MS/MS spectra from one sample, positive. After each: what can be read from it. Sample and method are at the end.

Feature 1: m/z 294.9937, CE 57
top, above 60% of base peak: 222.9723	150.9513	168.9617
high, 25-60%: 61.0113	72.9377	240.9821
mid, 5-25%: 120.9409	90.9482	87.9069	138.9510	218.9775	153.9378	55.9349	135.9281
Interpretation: Reads as inorganic or metal-containing ion. (p = 0.65). Retention 0.6 min.

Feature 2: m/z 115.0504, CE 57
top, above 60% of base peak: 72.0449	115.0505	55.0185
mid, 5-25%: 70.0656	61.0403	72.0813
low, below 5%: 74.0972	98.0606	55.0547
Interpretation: Assigned ions: 72.0449 C3H6NO+, 55.0185 C3H3O+. Ion C4H7N2O2+, likely [M+H]+ of C4H6N2O2; structure open. (p = 0.85). Retention 0.6 min.
Structure candidates for C4H6N2O2 [M+H]+, most likely first: N-carbamoylprop-2-enamide, C=CC(=O)NC(N)=O 12%; 5,6-Dihydrouracil, O=C1CCNC(=O)N1 7%; not listed 81%

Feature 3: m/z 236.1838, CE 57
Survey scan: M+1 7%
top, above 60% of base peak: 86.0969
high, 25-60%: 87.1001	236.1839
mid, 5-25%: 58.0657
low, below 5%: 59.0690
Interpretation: Ion C14H23N2O+, likely [M+H]+ of C14H22N2O; structure open. What was isolated is the M+1 isotope of that ion. (p = 0.92). Retention 0.7 min.

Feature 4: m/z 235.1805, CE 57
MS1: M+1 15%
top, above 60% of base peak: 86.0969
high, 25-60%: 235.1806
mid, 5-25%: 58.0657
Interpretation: Assigned ions: 86.0969 C5H12N+, 58.0657 C3H8N+. Ion C14H23N2O+, likely [M+H]+ of C14H22N2O; structure open. (p = 0.99). Retention 0.8 min.

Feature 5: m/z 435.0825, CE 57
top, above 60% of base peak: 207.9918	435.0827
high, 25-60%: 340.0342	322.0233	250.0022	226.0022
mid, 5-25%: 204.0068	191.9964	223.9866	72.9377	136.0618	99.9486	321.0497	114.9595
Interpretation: Likely iron adduct ion: FeC15H25NO10+. (p = 0.73). Retention 1.8 min.

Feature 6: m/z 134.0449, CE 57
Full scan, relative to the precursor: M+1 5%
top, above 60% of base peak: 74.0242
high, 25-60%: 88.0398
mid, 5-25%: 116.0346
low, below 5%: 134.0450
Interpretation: Fragment formulas: 116.0346 C4H6NO3+, 88.0398 C3H6NO2+, 74.0242 C2H4NO2+. [M+H]+ of C4H7NO4; probably Aspartic acid, NC(CC(=O)O)C(=O)O or a near isomer. (p = 0.85). Retention 2.9 min.
Structure candidates for C4H7NO4 [M+H]+, most likely first: Aspartic acid, NC(CC(=O)O)C(=O)O 48%; not listed 52%

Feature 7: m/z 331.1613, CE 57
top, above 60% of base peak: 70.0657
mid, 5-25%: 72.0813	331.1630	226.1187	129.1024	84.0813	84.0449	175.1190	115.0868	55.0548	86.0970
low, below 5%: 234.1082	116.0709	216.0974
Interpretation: Main product ions: 226.1187 C10H16N3O3+, 72.0813 C4H10N+, 70.0657 C4H8N+. [M+H]+ of C13H22N4O6; probably Pro-Gln-Ser, NC(=O)CCC(NC(=O)C1CCCN1)C(=O)NC(CO)C(=O)O or a near isomer. (p = 0.75) The spectrum may be mixed. Retention 2.9 min.
Structure candidates for C13H22N4O6 [M+H]+, most likely first: Pro-Gln-Ser, NC(=O)CCC(NC(=O)C1CCCN1)C(=O)NC(CO)C(=O)O 75%; not listed 25%

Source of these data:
Mass spectrometer: Thermo Q Exactive HF hybrid Orbitrap
Run type: medium control
Medium: Brain Heart Infusion
Material: bacterial growth medium
Treatment: Lidocaine
Dose: 20 µM
Run details: sample source: bacterial growth media
Study: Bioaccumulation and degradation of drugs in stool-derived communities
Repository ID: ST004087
